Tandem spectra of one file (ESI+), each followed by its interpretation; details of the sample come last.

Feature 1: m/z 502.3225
m/z 502.3228  9999 (C22H48NO11+ precursor) / 449.1450  58 / 440.2851  111 (C20H42NO9+) / 396.2593  259 (C18H38NO8+) / 352.2334  527 (C16H34NO7+) / 308.2069  709 (C14H30NO6+) / 264.1809  894 (C12H26NO5+) / 220.1546  1119 (C10H22NO4+) / 176.1283  1272 (C8H18NO3+) / 158.1177  76 / 133.0857  81 / 132.1021  1095 (C6H14NO2+) / 114.0915  2492 (C6H12NO+) / 89.0598  472 (C4H9O2+) / 88.0759  166 (C4H10NO+) / 87.0441  58 / 86.0966  158 (C5H12N+) / 84.0809  205 (C5H10N+)
Interpretation: Best ion formula, uncertain: C22H48NO11+. Eluted at 3.3 min.

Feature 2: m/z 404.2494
m/z 386.1725  229 / 369.1156  365 / 351.2017  482 (C16H31O8+) / 351.1074  356 / 341.1217  214 / 323.1129  362 / 305.1028  239 / 219.1232  291 / 177.1130  252 / 175.0967  1001 (C8H15O4+) / 157.0862  367 / 133.0860  1345 / 131.0704  1449 (C6H11O3+) / 117.0911  235 / 113.0598  1269 (C6H9O2+) / 95.0492  430 (C6H7O+) / 89.0598  1880 (C4H9O2+) / 87.0442  9999 (C4H7O2+)
Interpretation: Best ion formula, uncertain: C16H38NO10+. Another ion of the same compound would help confirm this. Eluted at 3.4 min.

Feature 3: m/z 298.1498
m/z 281.1236  435 (C11H21O8+) / 235.1176  420 (C10H19O6+) / 223.1178  810 (C9H19O6+) / 219.1228  219 / 161.0809  533 (C7H13O4+) / 117.0546  9999 (C5H9O3+) / 103.0754  1886 (C5H11O2+) / 103.0390  1642 (C4H7O3+) / 89.0598  302 / 87.0441  1155 (C4H7O2+)
Interpretation: [M+NH4]+ of C11H20O8; best candidate, uncertain: COC(=O)COCCOCCOCCOCC(=O)O. Class: Carboxylic acids and derivatives. Eluted at 3.4 min.
Ranked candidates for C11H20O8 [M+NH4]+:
COC(=O)COCCOCCOCCOCC(=O)O 0.57
none of these 0.43

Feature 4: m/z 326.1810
m/z 309.1538  1169 (C13H25O8+) / 308.1503  2202 / 308.1143  3923 / 290.1037  1586 / 280.1549  2544 / 280.1195  1510 / 266.1017  967 / 263.1497  2428 (C12H23O6+) / 262.1088  1827 / 175.0969  2778 (C8H15O4+) / 145.0496  1452 (C6H9O4+) / 140.0707  950 / 131.0705  1301 (C6H11O3+) / 117.0547  3762 (C5H9O3+) / 103.0755  947 (C5H11O2+) / 103.0390  1214 (C4H7O3+) / 89.0598  1395 (C4H9O2+) / 87.0442  9999 (C4H7O2+)
Interpretation: C13H28NO8+; most likely C13H24O8 as [M+NH4]+. No structure assigned. Eluted at 3.4 min.
Ranked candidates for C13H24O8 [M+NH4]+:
COC(=O)CCOCCOCCOCCOCC(=O)OC 0.27
COC(=O)CCOCCOCCOCCOCCC(=O)O 0.07
none of these 0.66

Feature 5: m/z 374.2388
m/z 307.1752  536 (C14H27O7+) / 283.1754  348 / 281.1492  369 / 239.1491  448 (C10H23O6+) / 219.1228  1036 / 207.1227  554 / 177.1124  563 (C8H17O4+) / 175.0966  901 (C8H15O4+) / 133.0859  1871 / 131.0703  3176 (C6H11O3+) / 121.0859  371 / 113.0597  573 (C6H9O2+) / 105.0432  639 / 104.0423  551 / 103.0754  583 (C5H11O2+) / 103.0390  2090 (C4H7O3+) / 89.0598  3159 (C4H9O2+) / 87.0442  9999 (C4H7O2+)
Interpretation: C15H36NO9+; most likely C15H32O9 as [M+NH4]+. No structure assigned. A better scan would help confirm this. Eluted at 3.4 min.
Ranked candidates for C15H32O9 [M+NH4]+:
OCCOCCOCCOCCOCCOCCOCC(O)CO 0.13
none of these 0.87

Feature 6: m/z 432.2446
m/z 415.2545  1068 / 415.2152  348 / 351.2018  379 / 283.1754  236 / 221.1385  268 / 219.1227  231 / 177.1123  1953 (C8H17O4+) / 177.0769  339 / 175.0968  686 (C8H15O4+) / 133.0860  6625 / 133.0498  411 (C5H9O4+) / 131.0704  856 (C6H11O3+) / 113.0598  263 / 107.0704  279 / 103.0391  415 (C4H7O3+) / 99.0442  206 / 89.0598  9999 (C4H9O2+) / 87.0442  4626 (C4H7O2+)
Interpretation: Best ion formula, uncertain: C17H38NO11+. Eluted at 3.4 min.
Ranked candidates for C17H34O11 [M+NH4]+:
O=C(O)OCCOCCOCCOCCOCCOCCOCCOCCO 0.49
none of these 0.51

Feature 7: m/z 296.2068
m/z 279.1437  1954 / 278.1395  740 / 278.1033  1337 / 269.1596  1163 / 264.1813  762 (C12H26NO5+) / 251.1492  724 (C11H23O6+) / 250.1072  716 / 219.1228  1008 (C10H19O5+) / 191.0915  1015 / 177.1124  1482 (C8H17O4+) / 175.0967  1421 / 147.0653  1207 (C6H11O4+) / 133.0860  2019 / 131.0704  3938 (C6H11O3+) / 103.0754  752 (C5H11O2+) / 103.0391  9999 (C4H7O3+) / 89.0598  5122 (C4H9O2+) / 87.0442  7895 (C4H7O2+)
Interpretation: C13H30NO6+; most likely C13H26O6 as [M+NH4]+. No structure assigned. Eluted at 3.5 min.

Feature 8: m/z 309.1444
m/z 309.1449  9999 (C15H21N2O5+ precursor) / 292.1180  1742 (C15H18NO5+) / 291.1335  5854 (C15H19N2O4+) / 291.0963  1710 / 277.1189  1315 (C14H17N2O4+) / 273.1171  766 / 273.0854  966 / 264.1229  1857 (C14H18NO4+) / 263.1367  1174 / 255.0762  958 / 246.1130  977 (C14H16NO3+) / 245.1195  1024 / 203.1058  941 / 189.0908  800 (C12H13O2+) / 175.1115  784 (C12H15O+) / 173.0959  752 (C12H13O+) / 124.0758  872 (C7H10NO+) / 89.0598  1315 (C4H9O2+)
Interpretation: Ion formula C15H21N2O5+; adduct and structure open. A better scan would help confirm this. Eluted at 3.5 min.

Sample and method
Source given for the study: environmental samples
MS platform: Q Exactive
Sample: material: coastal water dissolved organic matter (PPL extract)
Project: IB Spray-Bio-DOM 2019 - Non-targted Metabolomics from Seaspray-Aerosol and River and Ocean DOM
